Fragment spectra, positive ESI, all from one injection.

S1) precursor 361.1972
86.0965: 768 (C5H12N+) / 147.1129: 477 (C6H15N2O2+) / 164.1071: 536 (C10H14NO+) / 187.1442: 625 (C9H19N2O2+) / 200.1283: 1000 (C10H18NO3+) / 203.1029: 637 (C8H15N2O4+) / 231.0972: 442 (C9H15N2O5+) / 307.1643: 962 (C16H23N2O4+ (3 H2O lost)) / 309.1799: 737 / 325.1753: 556 (C16H25N2O5+ (2 H2O lost))
Annotation?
Ion C16H29N2O7+, likely [M+H]+ of C16H28N2O7; structure open. Estimated probability 0.79. Eluted at 78 s.

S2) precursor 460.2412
70.0660: 181 (C4H8N+) / 72.0810: 604 (C4H10N+) / 84.0809: 125 (C5H10N+) / 86.0965: 1000 (C5H12N+) / 116.0707: 271 (C5H10NO2+) / 129.1024: 173 (C6H13N2O+) / 157.1338: 144 (C8H17N2O+) / 185.1653: 126 (C10H21N2O+) / 229.1585: 156 (C16H21O+) / 231.1737: 134 (C16H23O+)
What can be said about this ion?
Ion C19H34N5O8+, likely [M+H]+ of C19H33N5O8; structure open. Estimated probability 0.83. Eluted at 78 s.

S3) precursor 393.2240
70.0654: 615 (C4H8N+) / 85.0285: 659 (C4H5O2+) / 86.0965: 706 (C5H12N+) / 98.0600: 694 (C5H8NO+) / 120.0809: 1000 (C8H10N+) / 149.0235: 471 (C8H5O3+) / 177.1023: 565 (C10H13N2O+) / 257.1492: 673 (C12H21N2O4+) / 289.1752: 645 (C13H25N2O5+) / 309.1799: 761 (C16H25N2O4+ (CH8O4 lost))
What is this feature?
Ion formula probably C17H33N2O8+. This scan alone may not settle the call. Estimated probability 0.72. Eluted at 66 s.

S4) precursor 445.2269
70.0654: 747 (C4H8N+) / 72.0810: 339 (C4H10N+) / 86.0965: 717 (C5H12N+) / 102.0549: 149 (C4H8NO2+) / 129.1024: 161 (C6H13N2O+) / 147.1128: 142 (C6H15N2O2+) / 201.1238: 133 (C9H17N2O3+) / 203.1028: 1000 (C8H15N2O4+) / 215.1389: 223 (C10H19N2O3+) / 243.1375: 143 (C16H19O2+)
What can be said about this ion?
Ion C19H33N4O8+, likely [M+H]+ of C19H32N4O8; structure open. Estimated probability 0.77. Eluted at 78 s.

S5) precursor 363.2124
72.0810: 404 (C4H10N+) / 86.0965: 227 (C5H12N+) / 150.0914: 346 (C9H12NO+) / 152.1070: 108 (C9H14NO+) / 164.1070: 170 (C10H14NO+) / 186.1152: 185 / 263.1744: 118 (C15H23N2O2+) / 309.1800: 1000 (C16H25N2O4+ (3 H2O lost)) / 310.1832: 231 / 327.1915: 107 (C16H27N2O5+ (2 H2O lost))
Identity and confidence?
Ion C16H31N2O7+, likely [M+H]+ of C16H30N2O7; structure open. Estimated probability 0.83. Eluted at 76 s.

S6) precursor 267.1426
72.0810: 681 (C4H10N+) / 74.0603: 589 (C3H8NO+) / 84.0445: 359 (C4H6NO+) / 84.0808: 401 (C5H10N+) / 86.0964: 548 (C5H12N+) / 110.0713: 1000 (C5H8N3+) / 120.0809: 387 (C8H10N+) / 129.1023: 306 (C6H13N2O+) / 137.0599: 402 (C8H9O2+) / 250.1433: 741
Best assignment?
Ion C10H20N4NaO3+, likely [M+Na]+ of C10H20N4O3; structure open. Likely class: Carboxylic acids and derivatives. This ion alone may not settle the call. Estimated probability 0.82. Eluted at 77 s.

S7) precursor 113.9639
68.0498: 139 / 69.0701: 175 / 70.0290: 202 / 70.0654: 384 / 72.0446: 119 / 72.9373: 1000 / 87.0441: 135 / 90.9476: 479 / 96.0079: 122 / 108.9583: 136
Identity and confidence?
Reads as iron adduct ion (FeC2H4NO+). Estimated probability 0.97. Eluted at 85 s.

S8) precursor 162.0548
61.0110: 99 / 75.0265: 78 / 84.0808: 57 / 110.0714: 96 / 116.9662: 92 / 120.0445: 1000 (C7H6NO+ (C2H2O lost)) / 121.0285: 161 (C7H5O2+ (C2H3N lost)) / 121.0478: 99 / 139.9823: 246 / 162.0569: 161 (C9H8NO2+ (precursor))
Annotation?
Likely 4-Acetamidobenzoic acid, CC(=O)Nc1ccc(C(=O)O)cc1 (C9H9NO3, [M+H-H2O]+). Estimated probability 0.76. Eluted at 89 s.
Ranked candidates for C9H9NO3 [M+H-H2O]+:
- 4-Acetamidobenzoic acid, CC(=O)Nc1ccc(C(=O)O)cc1 0.76
- N-Acetylanthranilic acid, CC(=O)Nc1ccccc1C(=O)O 0.04
- something else 0.20

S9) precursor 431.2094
70.0654: 376 (C4H8N+) / 72.0810: 846 (C4H10N+) / 86.0965: 1000 (C5H12N+) / 110.0714: 388 (C5H8N3+) / 116.0707: 151 (C5H10NO2+) / 129.1023: 213 (C6H13N2O+) / 201.1265: 163 (C14H17O+) / 236.1028: 151 (C11H14N3O3+) / 347.1715: 173 / 395.1925: 370 (C18H27N4O6+ (2 H2O lost))
Which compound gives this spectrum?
Ion C18H31N4O8+, likely [M+H]+ of C18H30N4O8; structure open. This scan alone may not settle the call. Estimated probability 0.73. Eluted at 79 s.

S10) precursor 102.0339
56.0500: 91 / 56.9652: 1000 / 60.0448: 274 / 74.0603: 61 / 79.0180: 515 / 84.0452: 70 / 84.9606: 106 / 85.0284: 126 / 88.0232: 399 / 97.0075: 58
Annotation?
Not annotated. Eluted at 78 s.

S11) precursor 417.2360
70.0654: 465 (C4H8N+) / 72.0810: 687 (C4H10N+) / 86.0964: 1000 (C5H12N+) / 102.0550: 153 (C4H8NO2+) / 143.1180: 166 (C7H15N2O+) / 171.1126: 140 (C8H15N2O2+) / 173.0922: 205 (C7H13N2O3+) / 201.0873: 228 (C8H13N2O4+) / 201.1235: 167 (C9H17N2O3+) / 219.1338: 189 (C9H19N2O4+)
What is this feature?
Ion C18H33N4O7+, likely [M+H]+ of C18H32N4O7; structure open. This scan alone may not settle the call. Estimated probability 0.84. Eluted at 90 s.

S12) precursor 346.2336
70.0654: 94 (C4H8N+) / 72.0810: 691 (C4H10N+) / 86.0964: 1000 (C5H12N+) / 87.0997: 63 / 102.0549: 77 (C4H8NO2+) / 183.1130: 102 (C9H15N2O2+) / 199.1806: 398 (C11H23N2O+) / 201.1235: 269 (C9H17N2O3+) / 227.1752: 136 (C12H23N2O2+) / 229.1180: 337 (C10H17N2O4+)
What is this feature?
[M+H]+ of C16H31N3O5; a weak lead is Leu-Thr-Ile, CCC(C)C(NC(=O)C(NC(=O)C(N)CC(C)C)C(C)O)C(=O)O or something close to it. Likely class: Polypeptides. Estimated probability 0.51. Eluted at 88 s.

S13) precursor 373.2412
70.0654: 133 (C4H8N+) / 72.0810: 134 (C4H10N+) / 84.0809: 117 (C5H10N+) / 86.0965: 1000 (C5H12N+) / 129.1024: 114 (C6H13N2O+) / 130.0501: 203 (C5H8NO3+) / 147.0765: 354 (C5H11N2O3+) / 147.1128: 89 (C6H15N2O2+) / 199.1807: 358 (C11H23N2O+) / 227.1755: 108 (C12H23N2O2+)
What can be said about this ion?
Ion C17H33N4O5+, likely [M+H]+ of C17H32N4O5; structure open. This scan alone may not settle the call. Estimated probability 0.81. Eluted at 85 s.
Ranked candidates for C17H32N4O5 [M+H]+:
- Ile-Ile-Gln, CCC(C)C(N)C(=O)NC(C(=O)NC(CCC(N)=O)C(=O)O)C(C)CC 0.10
- Ile-Leu-Gln, CCC(C)C(N)C(=O)NC(CC(C)C)C(=O)NC(CCC(N)=O)C(=O)O 0.03
- Leu-Leu-Gln, CC(C)CC(N)C(=O)NC(CC(C)C)C(=O)NC(CCC(N)=O)C(=O)O 0.03
- something else 0.84

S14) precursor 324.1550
70.0654: 102 (C4H8N+) / 74.0603: 230 (C3H8NO+) / 86.0601: 235 (C4H8NO+) / 86.0964: 148 (C5H12N+) / 110.0713: 197 (C5H8N3+) / 113.0710: 267 (C5H9N2O+) / 120.0809: 1000 (C8H10N+) / 131.0817: 461 (C5H11N2O2+) / 159.0764: 333 (C6H11N2O3+) / 166.0863: 573 (C9H12NO2+)
What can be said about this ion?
[M+H]+ of C15H21N3O5; a weak lead is Gly-Thr-Phe, CC(O)C(NC(=O)CN)C(=O)NC(Cc1ccccc1)C(=O)O or something close to it. Estimated probability 0.63. Eluted at 82 s.
Ranked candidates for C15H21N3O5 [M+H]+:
- Gly-Thr-Phe, CC(O)C(NC(=O)CN)C(=O)NC(Cc1ccccc1)C(=O)O 0.63
- Thr-Gly-Phe, CC(O)C(N)C(=O)NCC(=O)NC(Cc1ccccc1)C(=O)O 0.05
- something else 0.32

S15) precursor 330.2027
70.0654: 827 (C4H8N+) / 72.0810: 819 (C4H10N+) / 86.0964: 1000 (C5H12N+) / 147.1129: 242 (C6H15N2O2+) / 173.0922: 266 (C7H13N2O3+) / 187.1079: 212 (C8H15N2O3+) / 217.1183: 495 (C9H17N2O4+) / 229.1545: 271 (C11H21N2O3+) / 232.1329: 268 (C14H18NO2+ (CH10N2O3 lost)) / 250.1434: 923 (C14H20NO3+ (CH8N2O2 lost))
Which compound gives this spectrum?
Ion C15H28N3O5+, likely [M+H]+ of C15H27N3O5; structure open. This scan alone may not settle the call. Estimated probability 0.80. Eluted at 82 s.

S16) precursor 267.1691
72.0810: 576 (C4H10N+) / 74.0602: 1000 (C3H8NO+) / 110.0713: 255 / 120.0809: 396 (C8H10N+) / 137.0599: 420 (C8H9O2+) / 156.0767: 271 / 166.0862: 534 (C9H12NO2+) / 250.1434: 832 (C14H20NO3+ (NH3 lost)) / 251.1476: 199 / 267.1698: 515 (C14H23N2O3+ (precursor))
Annotation?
[M+H]+ of C14H22N2O3; best candidate, uncertain: COc1cc(CCC(=O)NCCCCN)ccc1O. Estimated probability 0.51. Eluted at 68 s.
Ranked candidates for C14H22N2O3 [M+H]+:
- COc1cc(CCC(=O)NCCCCN)ccc1O 0.51
- COc1ccc(CCC(=O)NCCCCN)cc1O (in silico) 0.04
- something else 0.45

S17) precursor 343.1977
70.0654: 1000 (C4H8N+) / 72.0810: 344 (C4H10N+) / 86.0965: 317 (C5H12N+) / 112.0506: 167 (C4H6N3O+) / 116.0707: 207 (C5H10NO2+) / 173.0923: 122 (C7H13N2O3+) / 229.1545: 325 (C11H21N2O3+) / 239.1389: 208 (C12H19N2O3+) / 267.1332: 190 (C13H19N2O4+ (C2H8N2O lost)) / 309.1432: 332
Identity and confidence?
[M+H]+ of C15H26N4O5; a weak lead is Asn-Pro-Ile, CCC(C)C(NC(=O)C1CCCN1C(=O)C(N)CC(N)=O)C(=O)O or something close to it. Estimated probability 0.52. Eluted at 67 s.
Ranked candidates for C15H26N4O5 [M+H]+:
- Asn-Pro-Ile, CCC(C)C(NC(=O)C1CCCN1C(=O)C(N)CC(N)=O)C(=O)O 0.14
- Asn-Pro-Leu, CC(C)CC(NC(=O)C1CCCN1C(=O)C(N)CC(N)=O)C(=O)O 0.08
- something else 0.78

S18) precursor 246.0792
84.0808: 398 (C5H10N+) / 86.0965: 562 (C5H12N+) / 116.0706: 124 (C5H10NO2+) / 129.1024: 167 / 134.0813: 150 (C5H12NO3+) / 147.1129: 147 / 182.0636: 554 (C9H12NOS+ (CH2O2 + H2O lost)) / 210.0584: 351 (C10H12NO2S+ (2 H2O lost)) / 228.0688: 1000 (C10H14NO3S+ (H2O lost)) / 229.0720: 138
What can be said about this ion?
Ion formula probably C10H16NO4S+. Estimated probability 0.54. Eluted at 66 s.

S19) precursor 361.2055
72.0810: 409 (C4H10N+) / 74.0603: 861 (C3H8NO+) / 86.0965: 1000 (C5H12N+) / 119.0816: 389 (C4H11N2O2+) / 164.1070: 428 (C10H14NO+) / 187.1443: 507 (C9H19N2O2+) / 200.1283: 696 (C10H18NO3+) / 230.1134: 332 (C9H16N3O4+) / 307.1643: 475 / 309.1801: 623
Best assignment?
Ion formula probably C15H29N4O6+. This scan alone may not settle the call. Estimated probability 0.69. Eluted at 66 s.

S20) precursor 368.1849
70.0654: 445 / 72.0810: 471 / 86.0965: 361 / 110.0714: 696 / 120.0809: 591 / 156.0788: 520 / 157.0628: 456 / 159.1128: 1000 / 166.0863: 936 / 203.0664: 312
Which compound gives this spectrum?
Low-mass fragments fit 120.0809 C8H10N+, 86.0965 C5H12N+, 72.0810 C4H10N+, 70.0654 C4H8N+. Possible markers: 120.0809 (phenylalanine immonium), 86.0965 (leucine or isoleucine immonium), 70.0654 (proline immonium). Eluted at 82 s.

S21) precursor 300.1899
70.0654: 1000 (C4H8N+) / 72.0810: 381 (C4H10N+) / 86.0965: 695 (C5H12N+) / 116.0707: 194 (C5H10NO2+) / 141.1025: 325 (C7H13N2O+) / 169.0971: 281 (C8H13N2O2+) / 185.1649: 263 (C10H21N2O+) / 187.1081: 177 (C8H15N2O3+) / 229.1544: 599 (C11H21N2O3+ (C3H5NO lost)) / 300.1909: 133 (C14H26N3O4+ (precursor))
Which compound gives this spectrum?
[M+H]+ of C14H25N3O4; a weak lead is Ala-Pro-Ile, CCC(C)C(NC(=O)C1CCCN1C(=O)C(C)N)C(=O)O or something close to it. Estimated probability 0.51. Eluted at 71 s.
Ranked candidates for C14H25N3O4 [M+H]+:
- Ala-Pro-Ile, CCC(C)C(NC(=O)C1CCCN1C(=O)C(C)N)C(=O)O 0.11
- Ala-Pro-Leu, CC(C)CC(NC(=O)C1CCCN1C(=O)C(C)N)C(=O)O 0.05
- something else 0.84

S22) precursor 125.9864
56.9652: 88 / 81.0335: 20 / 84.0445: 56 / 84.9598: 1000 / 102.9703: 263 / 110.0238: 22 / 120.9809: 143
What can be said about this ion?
Reads as calcium adduct ion (CaC3H4NO2+). Estimated probability 0.65. Eluted at 73 s.

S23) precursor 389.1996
72.0810: 392 (C4H10N+) / 84.0444: 395 (C4H6NO+) / 86.0965: 1000 (C5H12N+) / 102.0550: 446 (C4H8NO2+) / 132.1021: 679 (C6H14NO2+) / 143.1181: 316 (C7H15N2O+) / 149.0234: 644 (C8H5O3+) / 173.0921: 498 (C7H13N2O3+) / 189.1235: 299 (C8H17N2O3+) / 201.0872: 415 (C8H13N2O4+)
Best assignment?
Ion formula probably C16H29N4O7+. This scan alone may not settle the call. Estimated probability 0.68. Eluted at 81 s.

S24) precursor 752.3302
84.0453: 282 (C4H6NO+) / 86.0965: 788 (C5H12N+) / 102.0549: 1000 (C4H8NO2+) / 157.0607: 480 (C6H9N2O3+) / 173.1285: 373 (C8H17N2O2+) / 175.0716: 246 / 199.0717: 384 / 217.0853: 270 (C13H13O3+) / 241.0854: 308 (C15H13O3+) / 286.1027: 330
What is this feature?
Ion formula probably C29H50N7O16+. Estimated probability 0.62. Eluted at 84 s.

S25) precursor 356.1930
70.0654: 508 (C4H8N+) / 86.0965: 363 (C5H12N+) / 110.0714: 1000 (C5H8N3+) / 132.1021: 179 (C6H14NO2+) / 181.0971: 174 (C9H13N2O2+) / 209.0919: 144 (C10H13N2O3+) / 223.1553: 350 / 230.1134: 140 (C9H16N3O4+) / 251.1499: 352 (C12H19N4O2+) / 356.1927: 143 (C15H26N5O5+ (precursor))
Annotation?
[M+H]+ of C15H25N5O5; a weak lead is CCC(C)C(NC(=O)C(N)Cc1cnc[nH]1)C(=O)NC(CO)C(=O)O or something close to it. Likely class: Polypeptides. Estimated probability 0.50. Eluted at 78 s.

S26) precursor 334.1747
74.0602: 255 (C3H8NO+) / 86.0964: 1000 (C5H12N+) / 130.0654: 215 (C9H8N+) / 130.0864: 524 (C6H12NO2+) / 157.0970: 213 (C7H13N2O2+) / 159.0914: 383 (C10H11N2+) / 175.0867: 678 (C10H11N2O+) / 175.1079: 428 (C7H15N2O3+) / 203.1030: 351 (C8H15N2O4+) / 221.0920: 974 (C11H13N2O3+)
Best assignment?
Ion C17H24N3O4+, likely [M+H]+ of C17H23N3O4; structure open. This scan alone may not settle the call. Estimated probability 0.71. Eluted at 70 s.
Ranked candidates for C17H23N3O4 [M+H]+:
- CC(C)CC(NC(=O)C(N)CC1C(=O)Nc2ccccc21)C(=O)O 0.09
- CC(C)CC(N)C(=O)NC(CC1C(=O)Nc2ccccc21)C(=O)O (in silico) 0.05
- something else 0.86

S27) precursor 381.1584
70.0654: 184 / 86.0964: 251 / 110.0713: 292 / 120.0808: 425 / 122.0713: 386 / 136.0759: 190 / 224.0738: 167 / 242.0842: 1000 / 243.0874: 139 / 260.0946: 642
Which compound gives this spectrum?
Low-mass fragments fit 120.0808 C8H10N+, 86.0964 C5H12N+, 70.0654 C4H8N+. Possible markers: 120.0808 (phenylalanine immonium), 86.0964 (leucine or isoleucine immonium), 70.0654 (proline immonium). Eluted at 71 s.

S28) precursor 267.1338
72.0810: 470 (C4H10N+) / 74.0602: 1000 (C3H8NO+) / 86.0964: 149 (C5H12N+) / 110.0713: 247 / 120.0809: 397 (C8H10N+) / 137.0599: 354 (C8H9O2+) / 156.0766: 189 / 166.0862: 555 (C9H12NO2+) / 250.1435: 660 / 251.1475: 159
What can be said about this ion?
[M+H]+ of C13H18N2O4; probably H-Thr-Phe-OH, CC(O)C(N)C(=O)NC(Cc1ccccc1)C(=O)O or a near isomer. Estimated probability 0.79. Eluted at 70 s.
Ranked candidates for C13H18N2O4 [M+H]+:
- H-Thr-Phe-OH, CC(O)C(N)C(=O)NC(Cc1ccccc1)C(=O)O 0.79
- something else 0.21

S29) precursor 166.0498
67.0545: 396 (C5H7+ (C3HNO3 lost)) / 84.0808: 154 / 84.9597: 406 / 95.0491: 191 (C6H7O+ (C2HNO2 lost)) / 102.9702: 118 / 120.0809: 747 / 121.0842: 80 / 138.0551: 1000 / 139.0587: 95 / 166.0499: 58 (C8H8NO3+ (precursor))
What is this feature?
Ion formula probably C8H8NO3+. This ion alone may not settle the call. Estimated probability 0.58. Eluted at 91 s.

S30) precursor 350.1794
70.0645: 123 (C4H8N+) / 86.0955: 153 (C5H12N+) / 120.0809: 347 (C8H10N+) / 136.0759: 146 (C8H10NO+) / 173.1288: 159 / 177.1023: 210 / 217.1368: 107 / 304.1742: 627 (C14H26NO6+ (CH2O2 lost)) / 305.1778: 134 / 350.1807: 1000 (C15H28NO8+ (precursor))
Identity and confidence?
Ion formula probably C15H28NO8+. This scan alone may not settle the call. Estimated probability 0.64. Eluted at 64 s.

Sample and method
Source: Mus musculus
Acquired on: Q-Exactive
Preparation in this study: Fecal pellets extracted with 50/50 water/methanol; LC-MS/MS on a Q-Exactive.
Extract: 50/50 water/methanol
Genotype: LDLR knockout
Latitude and longitude as deposited: 32.84 N, 117.26 W
Dose: 4 weeks
Time: collection 4
Setting: On counter
Cage: 11
Material: feces
Medium: high-fat diet
Treatment: room air control
Study: Mouse Fecal Metabolites
